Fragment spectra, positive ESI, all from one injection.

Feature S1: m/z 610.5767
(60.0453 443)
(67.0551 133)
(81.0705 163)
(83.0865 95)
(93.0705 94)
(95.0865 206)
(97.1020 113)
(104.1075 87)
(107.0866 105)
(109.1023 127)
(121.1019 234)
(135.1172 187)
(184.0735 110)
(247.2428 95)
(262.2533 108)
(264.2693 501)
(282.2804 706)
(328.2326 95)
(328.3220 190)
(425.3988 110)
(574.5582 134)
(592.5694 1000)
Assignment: Likely the lipid Cer 38:1;O3 (C38H75NO4, [M+H]+). Confidence 0.90. tR 13.7 min.
Peak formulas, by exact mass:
592.5694 C38H74NO3+
574.5582 C38H72NO2+
328.3220 C20H42NO2+
282.2804 C18H36NO+
264.2693 C18H34N+
262.2533 C18H32N+
247.2428 C18H31+
135.1172 C10H15+
121.1019 C9H13+
109.1023 C8H13+
107.0866 C8H11+
104.1075 C5H14NO+
97.1020 C7H13+
95.0865 C7H11+
93.0705 C7H9+
83.0865 C6H11+
81.0705 C6H9+
67.0551 C5H7+
60.0453 C2H6NO+

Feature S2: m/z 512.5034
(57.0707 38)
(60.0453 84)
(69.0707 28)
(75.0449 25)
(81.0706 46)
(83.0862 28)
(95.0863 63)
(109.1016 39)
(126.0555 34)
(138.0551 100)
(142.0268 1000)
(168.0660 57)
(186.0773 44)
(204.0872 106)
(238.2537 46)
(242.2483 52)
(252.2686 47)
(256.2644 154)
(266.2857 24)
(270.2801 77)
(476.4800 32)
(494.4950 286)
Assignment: The ion is C32H66NO3+. Some main peaks are unassigned, so the spectrum may be mixed. tR 13.6 min.

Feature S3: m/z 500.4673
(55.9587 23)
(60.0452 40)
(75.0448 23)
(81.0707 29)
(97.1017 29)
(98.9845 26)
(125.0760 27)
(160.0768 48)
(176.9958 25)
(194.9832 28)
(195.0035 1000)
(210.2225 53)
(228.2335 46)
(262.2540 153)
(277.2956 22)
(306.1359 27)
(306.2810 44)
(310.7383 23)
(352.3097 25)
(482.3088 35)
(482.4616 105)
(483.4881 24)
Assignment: Ion formula probably C30H62NO4+. tR 13.6 min.

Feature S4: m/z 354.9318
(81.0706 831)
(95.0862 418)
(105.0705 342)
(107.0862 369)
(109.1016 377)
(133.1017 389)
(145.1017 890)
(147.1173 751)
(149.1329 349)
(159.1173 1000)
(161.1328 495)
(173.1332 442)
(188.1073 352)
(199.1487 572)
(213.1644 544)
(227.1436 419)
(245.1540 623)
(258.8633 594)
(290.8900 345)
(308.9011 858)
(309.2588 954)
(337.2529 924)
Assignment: Low-mass fragments fit 149.1329 C11H17+, 147.1173 C11H15+, 145.1017 C11H13+, 133.1017 C10H13+, 109.1016 C8H13+, 107.0862 C8H11+, 105.0705 C8H9+, 95.0862 C7H11+, 81.0706 C6H9+. tR 13.6 min.

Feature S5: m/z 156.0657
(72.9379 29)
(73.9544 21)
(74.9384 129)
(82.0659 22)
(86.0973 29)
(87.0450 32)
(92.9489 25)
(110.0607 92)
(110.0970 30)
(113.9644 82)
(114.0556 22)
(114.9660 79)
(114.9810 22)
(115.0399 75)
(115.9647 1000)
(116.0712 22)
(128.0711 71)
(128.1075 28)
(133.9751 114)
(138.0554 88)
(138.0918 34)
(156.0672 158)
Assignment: Ion formula probably C7H10NO3+. The call may need more than this one scan. Some main peaks are unassigned, so the spectrum may be mixed. tR 13.6 min.

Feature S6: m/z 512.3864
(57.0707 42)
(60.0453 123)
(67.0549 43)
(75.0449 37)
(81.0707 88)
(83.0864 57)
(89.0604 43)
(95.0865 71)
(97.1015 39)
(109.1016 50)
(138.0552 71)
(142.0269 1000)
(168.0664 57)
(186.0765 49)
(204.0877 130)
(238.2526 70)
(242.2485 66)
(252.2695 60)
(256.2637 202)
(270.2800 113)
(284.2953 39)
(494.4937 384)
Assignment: Ion formula probably C29H55NO4P+. Confidence 0.67. tR 13.7 min.
Peak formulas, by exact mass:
270.2800 C17H36NO+
256.2637 C16H34NO+
252.2695 C17H34N+
242.2485 C15H32NO+
142.0269 C2H9NO4P+
109.1016 C8H13+
95.0865 C7H11+
83.0864 C6H11+
81.0707 C6H9+
67.0549 C5H7+
60.0453 C2H6NO+
57.0707 C4H9+

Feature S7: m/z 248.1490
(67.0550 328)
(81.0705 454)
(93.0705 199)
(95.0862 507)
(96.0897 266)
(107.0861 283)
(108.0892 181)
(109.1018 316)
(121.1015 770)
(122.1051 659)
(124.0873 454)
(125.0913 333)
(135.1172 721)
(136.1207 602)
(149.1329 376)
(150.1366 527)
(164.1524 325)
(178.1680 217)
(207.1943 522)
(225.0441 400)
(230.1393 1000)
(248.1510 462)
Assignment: Ion formula probably C11H22NO5+. The call may need more than this one scan. tR 13.6 min.

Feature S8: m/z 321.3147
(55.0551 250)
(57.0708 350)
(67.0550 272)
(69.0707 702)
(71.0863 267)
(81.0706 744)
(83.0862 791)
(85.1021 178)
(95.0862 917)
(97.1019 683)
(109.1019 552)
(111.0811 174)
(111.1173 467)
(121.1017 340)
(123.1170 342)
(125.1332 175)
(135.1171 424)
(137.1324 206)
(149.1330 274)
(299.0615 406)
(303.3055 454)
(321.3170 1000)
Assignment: Mass differences fit H2O to 303.3055. Low-mass fragments fit 149.1330 C11H17+, 135.1171 C10H15+, 125.1332 C9H17+, 123.1170 C9H15+, 121.1017 C9H13+, 111.1173 C8H15+, 111.0811 C7H11O+, 109.1019 C8H13+, 97.1019 C7H13+, 95.0862 C7H11+, 85.1021 C6H13+, 83.0862 C6H11+, 81.0706 C6H9+, 71.0863 C5H11+, 67.0550 C5H7+. tR 13.6 min.

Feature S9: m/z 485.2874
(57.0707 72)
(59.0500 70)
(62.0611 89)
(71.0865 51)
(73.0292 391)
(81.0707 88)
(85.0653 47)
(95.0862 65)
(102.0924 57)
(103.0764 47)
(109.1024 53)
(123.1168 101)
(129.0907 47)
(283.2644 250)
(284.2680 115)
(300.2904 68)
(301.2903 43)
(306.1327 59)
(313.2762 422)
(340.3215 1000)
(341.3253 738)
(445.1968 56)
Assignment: Low-mass fragments fit 95.0862 C7H11+, 81.0707 C6H9+, 73.0292 C3H5O2+. tR 13.6 min.

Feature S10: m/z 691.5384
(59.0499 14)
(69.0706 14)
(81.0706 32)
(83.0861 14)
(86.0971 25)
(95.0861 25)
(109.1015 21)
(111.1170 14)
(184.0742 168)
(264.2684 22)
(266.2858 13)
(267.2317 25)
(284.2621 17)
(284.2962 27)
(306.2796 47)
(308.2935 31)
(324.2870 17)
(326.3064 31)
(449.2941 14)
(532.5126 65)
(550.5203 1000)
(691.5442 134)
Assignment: Ion formula probably C37H76N2O7P+. Confidence 0.73. tR 13.6 min.
Peak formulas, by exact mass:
691.5442 C37H76N2O7P+ precursor
550.5203 C35H68NO3+
532.5126 C35H66NO2+
306.2796 C20H36NO+
184.0742 C5H15NO4P+

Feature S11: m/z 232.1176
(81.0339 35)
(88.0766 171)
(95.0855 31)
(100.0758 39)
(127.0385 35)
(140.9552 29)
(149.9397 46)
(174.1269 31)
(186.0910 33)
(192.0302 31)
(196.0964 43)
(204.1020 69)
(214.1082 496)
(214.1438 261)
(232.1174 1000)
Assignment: Mass differences fit H2O to 214.1082. Low-mass fragments fit 100.0758 C5H10NO+, 95.0855 C7H11+, 88.0766 C4H10NO+, 81.0339 C5H5O+. tR 13.6 min.

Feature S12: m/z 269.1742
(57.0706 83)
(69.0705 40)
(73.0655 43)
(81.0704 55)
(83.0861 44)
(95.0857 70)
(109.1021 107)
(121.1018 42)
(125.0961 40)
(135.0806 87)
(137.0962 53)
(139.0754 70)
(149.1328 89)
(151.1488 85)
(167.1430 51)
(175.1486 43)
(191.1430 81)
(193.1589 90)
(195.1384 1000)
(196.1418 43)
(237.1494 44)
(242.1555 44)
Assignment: C15H25O4+; most likely C15H24O4 as [M+H]+. No structure assigned. Confidence 0.89. tR 13.7 min.
Peak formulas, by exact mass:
237.1494 C14H21O3+
195.1384 C12H19O2+
193.1589 C13H21O+
191.1430 C13H19O+
175.1486 C13H19+
167.1430 C11H19O+
151.1488 C11H19+
149.1328 C11H17+
139.0754 C8H11O2+
137.0962 C9H13O+
135.0806 C9H11O+
125.0961 C8H13O+
121.1018 C9H13+
109.1021 C8H13+
95.0857 C7H11+
83.0861 C6H11+
81.0704 C6H9+
73.0655 C4H9O+
69.0705 C5H9+
57.0706 C4H9+

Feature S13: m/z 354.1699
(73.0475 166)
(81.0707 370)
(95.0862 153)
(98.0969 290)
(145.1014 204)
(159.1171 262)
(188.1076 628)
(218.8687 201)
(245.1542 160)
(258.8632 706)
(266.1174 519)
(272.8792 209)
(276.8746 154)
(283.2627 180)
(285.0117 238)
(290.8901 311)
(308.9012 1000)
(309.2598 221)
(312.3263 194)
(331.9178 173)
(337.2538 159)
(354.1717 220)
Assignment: Low-mass fragments fit 159.1171 C12H15+, 145.1014 C11H13+, 98.0969 C6H12N+, 95.0862 C7H11+, 81.0707 C6H9+. tR 13.6 min.

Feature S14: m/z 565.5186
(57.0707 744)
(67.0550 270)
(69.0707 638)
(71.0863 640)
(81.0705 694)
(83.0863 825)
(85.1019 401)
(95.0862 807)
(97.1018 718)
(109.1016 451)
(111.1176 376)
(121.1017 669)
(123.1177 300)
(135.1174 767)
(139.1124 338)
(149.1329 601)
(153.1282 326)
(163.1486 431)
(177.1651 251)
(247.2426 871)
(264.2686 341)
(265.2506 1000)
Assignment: The ion is C36H69O4+. Confidence 0.98. tR 13.6 min.
Peak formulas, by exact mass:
247.2426 C18H31+
177.1651 C13H21+
163.1486 C12H19+
153.1282 C10H17O+
149.1329 C11H17+
139.1124 C9H15O+
135.1174 C10H15+
123.1177 C9H15+
121.1017 C9H13+
111.1176 C8H15+
109.1016 C8H13+
97.1018 C7H13+
95.0862 C7H11+
85.1019 C6H13+
83.0863 C6H11+
81.0705 C6H9+
71.0863 C5H11+
69.0707 C5H9+
67.0550 C5H7+
57.0707 C4H9+

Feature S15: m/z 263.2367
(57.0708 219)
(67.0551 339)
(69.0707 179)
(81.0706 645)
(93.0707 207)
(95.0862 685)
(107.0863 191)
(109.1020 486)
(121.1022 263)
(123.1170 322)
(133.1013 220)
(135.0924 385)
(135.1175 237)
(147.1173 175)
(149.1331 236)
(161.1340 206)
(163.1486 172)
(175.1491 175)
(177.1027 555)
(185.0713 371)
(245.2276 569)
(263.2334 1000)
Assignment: Mass differences fit H2O to 245.2276. Low-mass fragments fit 163.1486 C12H19+, 149.1331 C11H17+, 147.1173 C11H15+, 135.1175 C10H15+, 133.1013 C10H13+, 123.1170 C9H15+, 121.1022 C9H13+, 109.1020 C8H13+, 107.0863 C8H11+, 95.0862 C7H11+, 93.0707 C7H9+, 81.0706 C6H9+, 69.0707 C5H9+. tR 13.6 min.

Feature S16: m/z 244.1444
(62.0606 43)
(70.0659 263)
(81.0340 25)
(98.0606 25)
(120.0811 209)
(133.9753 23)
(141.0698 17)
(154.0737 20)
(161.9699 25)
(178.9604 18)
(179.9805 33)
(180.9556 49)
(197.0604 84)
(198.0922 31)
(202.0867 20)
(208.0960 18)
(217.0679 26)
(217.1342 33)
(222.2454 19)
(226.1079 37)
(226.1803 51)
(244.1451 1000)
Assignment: Ion formula probably C14H18N3O+. Confidence 0.87. tR 13.6 min.
Peak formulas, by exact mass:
244.1451 C14H18N3O+ precursor
217.1342 C13H17N2O+
198.0922 C13H12NO+
141.0698 C11H9+
120.0811 C8H10N+
98.0606 C5H8NO+
81.0340 C5H5O+
70.0659 C4H8N+
62.0606 C2H8NO+

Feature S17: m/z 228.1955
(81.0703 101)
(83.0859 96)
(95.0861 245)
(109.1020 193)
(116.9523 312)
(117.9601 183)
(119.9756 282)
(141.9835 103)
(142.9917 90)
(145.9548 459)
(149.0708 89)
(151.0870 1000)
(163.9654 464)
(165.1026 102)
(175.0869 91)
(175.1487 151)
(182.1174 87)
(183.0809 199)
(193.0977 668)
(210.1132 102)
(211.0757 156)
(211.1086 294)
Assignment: Ion formula probably C13H26NO2+. Some main peaks are unassigned, so the spectrum may be mixed. tR 13.6 min.

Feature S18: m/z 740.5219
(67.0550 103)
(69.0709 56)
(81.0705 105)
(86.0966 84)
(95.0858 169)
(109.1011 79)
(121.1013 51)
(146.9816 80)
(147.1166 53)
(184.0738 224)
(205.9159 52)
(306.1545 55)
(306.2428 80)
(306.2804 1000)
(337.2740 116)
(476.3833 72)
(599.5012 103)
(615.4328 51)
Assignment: Ion formula probably C41H75NO8P+. Class: Glycerophospholipids. Confidence 0.76. tR 13.6 min.
Peak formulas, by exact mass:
306.2804 C20H36NO+
184.0738 C5H15NO4P+
147.1166 C11H15+
121.1013 C9H13+
109.1011 C8H13+
95.0858 C7H11+
86.0966 C5H12N+
81.0705 C6H9+
69.0709 C5H9+
67.0550 C5H7+

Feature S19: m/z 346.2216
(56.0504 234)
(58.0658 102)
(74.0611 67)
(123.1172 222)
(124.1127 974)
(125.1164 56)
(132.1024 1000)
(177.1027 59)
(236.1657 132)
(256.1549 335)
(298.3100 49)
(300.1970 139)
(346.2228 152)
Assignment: Formula candidates: C17H32NO6+, score 0.70. Assuming C17H32NO6+: main product ions: 256.1549 C13H22NO4+, 236.1657 C14H22NO2+, 132.1024 C6H14NO2+, 124.1127 C8H14N+, 123.1172 C9H15+, 74.0611 C3H8NO+, 58.0658 C3H8N+, 56.0504 C3H6N+. tR 13.6 min.

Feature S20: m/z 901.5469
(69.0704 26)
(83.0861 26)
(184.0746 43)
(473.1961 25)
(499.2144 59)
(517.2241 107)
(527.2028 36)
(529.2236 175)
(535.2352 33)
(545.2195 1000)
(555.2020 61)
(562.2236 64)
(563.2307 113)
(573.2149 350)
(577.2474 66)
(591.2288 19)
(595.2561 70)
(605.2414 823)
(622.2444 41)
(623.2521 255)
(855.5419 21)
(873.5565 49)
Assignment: C55H73N4O7+; most likely C55H72N4O7 as [M+H]+. No structure assigned. Class: Tetrapyrroles and derivatives. Confidence 0.84. tR 13.6 min.
Peak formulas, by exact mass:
873.5565 C54H73N4O6+
623.2521 C35H35N4O7+
605.2414 C35H33N4O6+
595.2561 C34H35N4O6+
577.2474 C34H33N4O5+
573.2149 C34H29N4O5+
563.2307 C33H31N4O5+
545.2195 C33H29N4O4+
529.2236 C32H33O7+
Ranked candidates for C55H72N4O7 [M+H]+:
C=Cc1c(C)c2cc3nc(c4c5[nH]c(cc6nc(cc1[nH]2)C(C=O)=C6CC)c(C)c5C(=O)C4(O)C(=O)OC)C(CCC(=O)OCC=C(C)CCCC(C)CCCC(C)CCCC(C)C)C3C (30%)
none of these (70%)

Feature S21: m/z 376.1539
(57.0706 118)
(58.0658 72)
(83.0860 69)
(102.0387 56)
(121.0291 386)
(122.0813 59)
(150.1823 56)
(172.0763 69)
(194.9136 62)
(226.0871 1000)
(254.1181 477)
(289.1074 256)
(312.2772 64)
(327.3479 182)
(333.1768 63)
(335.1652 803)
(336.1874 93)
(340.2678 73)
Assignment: Low-mass fragments fit 122.0813 C4H12NO3+, 83.0860 C6H11+, 58.0658 C3H8N+, 57.0706 C4H9+. tR 13.6 min.

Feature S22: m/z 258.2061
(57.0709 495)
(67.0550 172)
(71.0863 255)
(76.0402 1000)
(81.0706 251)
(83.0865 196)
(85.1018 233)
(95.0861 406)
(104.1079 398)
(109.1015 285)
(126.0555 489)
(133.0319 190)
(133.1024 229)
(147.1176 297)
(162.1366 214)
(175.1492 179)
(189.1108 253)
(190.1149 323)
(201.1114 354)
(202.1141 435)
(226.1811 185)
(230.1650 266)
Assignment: Tentatively N-Lauroylglycine, CCCCCCCCCCCC(=O)NCC(=O)O or a related isomer (C14H27NO3, [M+H]+). Confidence 0.56. tR 13.6 min.
Peak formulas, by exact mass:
226.1811 C13H24NO2+
175.1492 C13H19+
147.1176 C11H15+
133.1024 C10H13+
126.0555 C6H8NO2+
109.1015 C8H13+
104.1079 C5H14NO+
95.0861 C7H11+
85.1018 C6H13+
83.0865 C6H11+
81.0706 C6H9+
76.0402 C2H6NO2+
71.0863 C5H11+
67.0550 C5H7+
57.0709 C4H9+
Ranked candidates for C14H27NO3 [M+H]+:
N-Lauroylglycine, CCCCCCCCCCCC(=O)NCC(=O)O (56%)
none of these (44%)

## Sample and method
Source given for the study: cereal vinegar sediment (food)
Mass spectrometer: Q Exactive HF-X
Method: positive mode, HSS T3, Q Exactive HF-X
Extract: 80% methanol
Material: cereal vinegar sediment
Project: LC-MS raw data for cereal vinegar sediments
